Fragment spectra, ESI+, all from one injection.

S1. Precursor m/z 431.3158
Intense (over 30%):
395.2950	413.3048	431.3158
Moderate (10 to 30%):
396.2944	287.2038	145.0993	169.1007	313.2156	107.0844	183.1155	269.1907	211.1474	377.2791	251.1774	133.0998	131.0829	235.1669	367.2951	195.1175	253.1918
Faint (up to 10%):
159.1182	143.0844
The ion is C27H43O4+. This scan alone may not settle the call. Confidence 0.97. RT 235 s.

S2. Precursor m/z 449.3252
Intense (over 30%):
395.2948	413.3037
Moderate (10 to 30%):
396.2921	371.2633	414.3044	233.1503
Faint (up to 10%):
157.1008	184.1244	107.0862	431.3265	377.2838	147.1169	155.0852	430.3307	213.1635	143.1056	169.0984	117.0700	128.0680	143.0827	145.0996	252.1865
Assigned ions: 413.3037 C27H41O3+, 395.2948 C27H39O2+, 157.1008 C12H13+. Ion C27H45O5+, likely [M+H]+ of C27H44O5; structure open. Class: Steroids and steroid derivatives. Confidence 0.78. RT 235 s.

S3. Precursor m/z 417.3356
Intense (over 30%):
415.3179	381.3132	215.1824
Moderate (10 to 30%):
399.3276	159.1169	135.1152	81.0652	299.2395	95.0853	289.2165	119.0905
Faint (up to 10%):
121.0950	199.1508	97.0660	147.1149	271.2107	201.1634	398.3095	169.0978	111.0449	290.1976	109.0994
Fragments: 381.3132 C27H41O+, 289.2165 C19H29O2+, 159.1169 C12H15+, 95.0853 C7H11+. The ion is C27H45O3+. RT 236 s.

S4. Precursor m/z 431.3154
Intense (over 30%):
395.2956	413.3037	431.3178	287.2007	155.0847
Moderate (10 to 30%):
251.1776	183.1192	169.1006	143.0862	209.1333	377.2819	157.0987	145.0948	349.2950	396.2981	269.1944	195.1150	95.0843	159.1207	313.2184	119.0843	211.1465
Fragment formulas: 413.3037 C27H41O3+, 377.2819 C27H37O+, 287.2007 C19H27O2+, 169.1006 C13H13+, 155.0847 C12H11+, 95.0843 C7H11+. The ion is C27H43O4+. RT 237 s.

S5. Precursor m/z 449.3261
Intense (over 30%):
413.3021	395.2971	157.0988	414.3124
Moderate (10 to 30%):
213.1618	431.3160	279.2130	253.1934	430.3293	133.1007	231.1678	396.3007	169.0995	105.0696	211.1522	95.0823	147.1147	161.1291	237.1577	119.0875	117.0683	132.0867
Assigned ions: 431.3160 C27H43O4+, 413.3021 C27H41O3+, 133.1007 C10H13+, 105.0696 C8H9+. The ion is C27H45O5+. RT 237 s.

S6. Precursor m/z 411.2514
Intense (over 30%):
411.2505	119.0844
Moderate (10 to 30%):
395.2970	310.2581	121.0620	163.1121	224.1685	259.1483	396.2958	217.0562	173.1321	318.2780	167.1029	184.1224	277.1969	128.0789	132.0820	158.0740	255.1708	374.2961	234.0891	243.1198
Best ion formula, uncertain: C24H36NaO4+. This scan alone may not settle the call. RT 237 s.

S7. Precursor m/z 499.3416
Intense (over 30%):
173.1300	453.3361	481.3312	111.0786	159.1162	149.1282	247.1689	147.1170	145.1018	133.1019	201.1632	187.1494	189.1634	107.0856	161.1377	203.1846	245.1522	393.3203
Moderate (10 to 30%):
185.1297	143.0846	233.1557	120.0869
Fragments: 481.3312 C31H45O4+, 453.3361 C30H45O3+, 247.1689 C16H23O2+, 201.1632 C15H21+, 159.1162 C12H15+, 147.1170 C11H15+. Ion C31H47O5+, likely [M+H]+ of C31H46O5; structure open. RT 240 s.

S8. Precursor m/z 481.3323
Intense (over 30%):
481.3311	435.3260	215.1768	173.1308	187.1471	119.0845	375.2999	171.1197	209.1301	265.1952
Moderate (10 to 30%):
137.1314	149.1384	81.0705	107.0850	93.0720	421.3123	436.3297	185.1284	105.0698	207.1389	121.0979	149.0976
Best ion formula, uncertain: C31H45O4+. Another ion of the same compound would help confirm this. RT 240 s.

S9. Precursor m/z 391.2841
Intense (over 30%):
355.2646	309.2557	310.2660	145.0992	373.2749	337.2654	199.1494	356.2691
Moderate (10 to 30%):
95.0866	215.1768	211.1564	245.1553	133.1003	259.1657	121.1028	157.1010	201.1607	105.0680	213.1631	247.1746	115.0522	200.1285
The ion is C24H39O4+. Some main peaks are unassigned, so the spectrum may be mixed. RT 243 s.

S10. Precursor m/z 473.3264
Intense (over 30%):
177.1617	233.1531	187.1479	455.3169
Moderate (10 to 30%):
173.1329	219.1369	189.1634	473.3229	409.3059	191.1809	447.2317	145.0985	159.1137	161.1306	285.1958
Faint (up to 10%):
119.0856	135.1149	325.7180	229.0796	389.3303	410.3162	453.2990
Assigned ions: 233.1531 C15H21O2+, 187.1479 C14H19+. Best ion formula, uncertain: C29H45O5+. RT 243 s.

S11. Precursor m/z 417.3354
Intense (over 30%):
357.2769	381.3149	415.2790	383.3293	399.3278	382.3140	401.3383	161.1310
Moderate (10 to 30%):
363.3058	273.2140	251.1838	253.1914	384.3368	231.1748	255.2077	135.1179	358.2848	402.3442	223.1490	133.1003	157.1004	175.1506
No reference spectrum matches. No confident formula. Precursor loses 2 H2O to 381.3149. By mass alone: 157.1004 C12H13+, 133.1003 C10H13+. RT 245 s.

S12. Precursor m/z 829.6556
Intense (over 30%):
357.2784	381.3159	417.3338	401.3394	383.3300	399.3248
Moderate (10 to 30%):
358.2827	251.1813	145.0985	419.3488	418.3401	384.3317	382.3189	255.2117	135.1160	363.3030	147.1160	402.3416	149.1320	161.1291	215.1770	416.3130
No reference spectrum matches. No confident formula. By mass alone: 149.1320 C11H17+, 147.1160 C11H15+, 135.1160 C10H15+. RT 246 s.

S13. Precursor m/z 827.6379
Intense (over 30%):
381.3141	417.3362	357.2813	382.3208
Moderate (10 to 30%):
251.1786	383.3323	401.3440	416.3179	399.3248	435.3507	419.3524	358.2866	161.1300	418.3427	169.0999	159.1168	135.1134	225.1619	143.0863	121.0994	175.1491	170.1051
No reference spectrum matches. No confident formula. By mass alone: 169.0999 C13H13+, 159.1168 C12H15+. RT 247 s.

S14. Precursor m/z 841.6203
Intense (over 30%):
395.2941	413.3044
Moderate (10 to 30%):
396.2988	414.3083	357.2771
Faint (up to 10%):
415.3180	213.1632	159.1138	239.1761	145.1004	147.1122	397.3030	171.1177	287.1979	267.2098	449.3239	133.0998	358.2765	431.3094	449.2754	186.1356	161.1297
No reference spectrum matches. No confident formula. By mass alone: 147.1122 C6H15N2O2+, 145.1004 C11H13+. RT 247 s.

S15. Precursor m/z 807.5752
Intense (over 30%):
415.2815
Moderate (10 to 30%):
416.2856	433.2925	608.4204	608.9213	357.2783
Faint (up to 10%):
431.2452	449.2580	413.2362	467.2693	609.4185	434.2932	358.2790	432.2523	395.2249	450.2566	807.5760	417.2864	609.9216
The ion is C48H80NaO8+. This scan alone may not settle the call. Confidence 0.95. RT 250 s.
